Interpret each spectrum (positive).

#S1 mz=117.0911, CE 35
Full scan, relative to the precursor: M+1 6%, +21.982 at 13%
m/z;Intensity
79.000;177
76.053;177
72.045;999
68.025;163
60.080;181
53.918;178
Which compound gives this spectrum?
C6H13O2+; most likely C6H12O2 as [M+H]+. No structure assigned. Much of the strong signal is not assigned to this ion. RT = 17.8 min

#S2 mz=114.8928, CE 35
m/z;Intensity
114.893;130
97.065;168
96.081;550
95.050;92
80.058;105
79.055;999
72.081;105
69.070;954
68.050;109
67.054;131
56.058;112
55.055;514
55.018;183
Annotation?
No confident match or formula. The spectrum may be mixed. RT = 17.7 min

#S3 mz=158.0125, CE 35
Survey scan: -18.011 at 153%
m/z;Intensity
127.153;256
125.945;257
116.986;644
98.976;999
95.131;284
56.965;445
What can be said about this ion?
Likely calcium adduct ion: CaC4H8NO3+. Estimated probability 0.87. RT = 17.7 min

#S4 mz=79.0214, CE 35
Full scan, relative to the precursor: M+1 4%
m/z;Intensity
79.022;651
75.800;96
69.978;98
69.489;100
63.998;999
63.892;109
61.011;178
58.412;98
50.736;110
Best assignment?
The ion is C2H7OS+. Estimated probability 0.99. RT = 17.7 min.
Possible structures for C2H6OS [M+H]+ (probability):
- 10% Dimethyl sulfoxide, C[S+](C)[O-]
- 3% 2-Mercaptoethanol, OCCS
- 87% something else
Peak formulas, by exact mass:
- 79.022 = precursor
- 61.011 = C2H5S+ loss of H2O

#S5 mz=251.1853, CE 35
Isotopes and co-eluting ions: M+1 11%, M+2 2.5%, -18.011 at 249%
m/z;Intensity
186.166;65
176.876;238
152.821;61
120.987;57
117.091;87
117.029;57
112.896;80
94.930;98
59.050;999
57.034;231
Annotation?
[M+H]+ of C12H26O5; best candidate, uncertain: Tetrapropylene glycol, CC(O)COC(C)COC(C)COC(C)CO. A better scan would help confirm this. Estimated probability 0.51. RT = 17.8 min.
Possible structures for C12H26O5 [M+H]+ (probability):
- 51% Tetrapropylene glycol, CC(O)COC(C)COC(C)COC(C)CO
- 7% CC(O)COC(C)COCC(C)OCC(C)O
- 4% CCC(O)OC(C)COCC(C)OC(O)CC
- 38% something else
Peak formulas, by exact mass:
- 117.091 = C6H13O2+ loss of C6H14O3
- 59.050 = C3H7O+ loss of C9H20O4
- 57.034 = C3H5O+ loss of C9H22O4

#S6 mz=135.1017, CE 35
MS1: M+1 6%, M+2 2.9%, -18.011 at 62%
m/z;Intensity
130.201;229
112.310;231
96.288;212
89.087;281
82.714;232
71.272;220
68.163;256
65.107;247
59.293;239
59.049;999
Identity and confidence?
The ion is C6H15O3+. A better scan would help confirm this. Much of the strong signal is not assigned to this ion. RT = 17.8 min

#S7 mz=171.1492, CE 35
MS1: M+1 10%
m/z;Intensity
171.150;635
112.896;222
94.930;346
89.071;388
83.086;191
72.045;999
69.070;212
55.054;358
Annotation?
[M+H]+ of C9H18N2O; best candidate, uncertain: 3-Cyclohexyl-1,1-dimethylurea, CN(C)C(=O)NC1CCCCC1. Estimated probability 0.60. RT = 17.7 min.
Possible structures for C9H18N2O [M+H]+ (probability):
- 60% 3-Cyclohexyl-1,1-dimethylurea, CN(C)C(=O)NC1CCCCC1
- 5% N,N,4,4,6-pentamethyl-5,6-dihydro-1,3-oxazin-2-amine, CC1CC(C)(C)N=C(N(C)C)O1
- 35% something else
Peak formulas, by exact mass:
- 171.150 = precursor
- 89.071 = C3H9N2O+ loss of C6H10
- 83.086 = C6H11+ loss of C3H8N2O
- 72.045 = C3H6NO+ loss of C6H13N
- 69.070 = C5H9+ loss of C4H10N2O
- 55.054 = C4H7+ loss of C5H12N2O

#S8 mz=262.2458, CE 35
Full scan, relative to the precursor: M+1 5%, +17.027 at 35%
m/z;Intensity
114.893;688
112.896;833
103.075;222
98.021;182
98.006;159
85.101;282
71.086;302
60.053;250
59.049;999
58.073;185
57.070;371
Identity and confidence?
The ion is C15H33O3+. The selected precursor is its M+1 isotope peak. RT = 17.7 min

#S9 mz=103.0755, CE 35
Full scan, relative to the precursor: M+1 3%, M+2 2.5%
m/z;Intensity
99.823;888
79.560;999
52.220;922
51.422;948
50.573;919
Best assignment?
Best ion formula, uncertain: C5H11O2+. A better scan would help confirm this. Much of the strong signal is not assigned to this ion. RT = 17.7 min

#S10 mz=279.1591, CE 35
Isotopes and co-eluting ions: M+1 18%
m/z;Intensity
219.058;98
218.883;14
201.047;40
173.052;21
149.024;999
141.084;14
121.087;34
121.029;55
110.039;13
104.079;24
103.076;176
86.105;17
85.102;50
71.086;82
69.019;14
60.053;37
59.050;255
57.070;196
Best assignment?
C16H23O4+; most likely C16H22O4 as [M+H]+. No structure assigned. Likely class: Benzene and substituted derivatives. Estimated probability 0.86. RT = 17.8 min.
Possible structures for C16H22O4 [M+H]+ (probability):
- 29% Dibutyl phthalate, CCCCOC(=O)c1ccccc1C(=O)OCCCC
- 9% Octyl hydrogen phthalate, CCCCCCCCOC(=O)c1ccccc1C(=O)O
- 7% Diisobutyl phthalate, CC(C)COC(=O)c1ccccc1C(=O)OCC(C)C
- 55% something else
Peak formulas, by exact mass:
- 149.024 = C8H5O3+ loss of C8H18O
- 121.029 = C7H5O2+ loss of C9H18O2
- 103.076 = C5H11O2+ loss of C11H12O2
- 85.102 = C6H13+ loss of C10H10O4
- 71.086 = C5H11+
- 59.050 = C3H7O+
- 57.070 = C4H9+

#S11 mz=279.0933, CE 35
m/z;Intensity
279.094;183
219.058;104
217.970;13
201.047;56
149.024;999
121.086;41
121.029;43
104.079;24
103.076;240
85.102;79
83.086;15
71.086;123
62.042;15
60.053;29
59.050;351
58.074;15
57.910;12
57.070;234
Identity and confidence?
Best ion formula, uncertain: C18H16OP+. Much of the strong signal is not assigned to this ion. The spectrum may be mixed. RT = 17.7 min

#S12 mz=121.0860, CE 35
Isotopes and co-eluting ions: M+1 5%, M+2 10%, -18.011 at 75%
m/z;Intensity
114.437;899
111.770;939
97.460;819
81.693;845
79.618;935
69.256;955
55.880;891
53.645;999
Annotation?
Best ion formula, uncertain: C5H13O3+. A better scan would help confirm this. Much of the strong signal is not assigned to this ion. RT = 17.8 min

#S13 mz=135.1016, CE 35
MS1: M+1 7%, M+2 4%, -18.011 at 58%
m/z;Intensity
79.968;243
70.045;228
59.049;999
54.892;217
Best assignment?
C6H15O3+; most likely C6H14O3 as [M+H]+. No structure assigned. Estimated probability 0.78. RT = 17.7 min.
Possible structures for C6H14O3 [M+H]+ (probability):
- 37% 1,2,6-Hexanetriol, OCCCCC(O)CO
- 14% Diglyme, COCCOCCOC
- 7% poly(propylene glycol) macromolecule, CC(O)COC(C)CO
- 42% something else
Peak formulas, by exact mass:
- 59.049 = C3H7O+ loss of C3H8O2

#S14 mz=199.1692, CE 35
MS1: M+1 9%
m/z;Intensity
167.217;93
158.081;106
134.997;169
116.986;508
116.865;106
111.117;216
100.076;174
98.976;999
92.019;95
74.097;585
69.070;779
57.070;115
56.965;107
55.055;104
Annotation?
Best ion formula, uncertain: C12H23O2+. Much of the strong signal is not assigned to this ion. RT = 17.7 min

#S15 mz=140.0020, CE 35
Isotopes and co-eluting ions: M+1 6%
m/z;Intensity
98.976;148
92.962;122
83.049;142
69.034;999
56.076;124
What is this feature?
Not annotated. RT = 17.8 min

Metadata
Sample origin: Vibrio cholerae
Acquired on: Thermo Fusion Orbitrap
Study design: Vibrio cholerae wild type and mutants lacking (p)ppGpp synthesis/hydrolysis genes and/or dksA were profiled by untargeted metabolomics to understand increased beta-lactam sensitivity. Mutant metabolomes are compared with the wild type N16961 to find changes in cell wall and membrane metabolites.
Material: bacterial cells
Method: hilic pos
Strain: N16961 background
This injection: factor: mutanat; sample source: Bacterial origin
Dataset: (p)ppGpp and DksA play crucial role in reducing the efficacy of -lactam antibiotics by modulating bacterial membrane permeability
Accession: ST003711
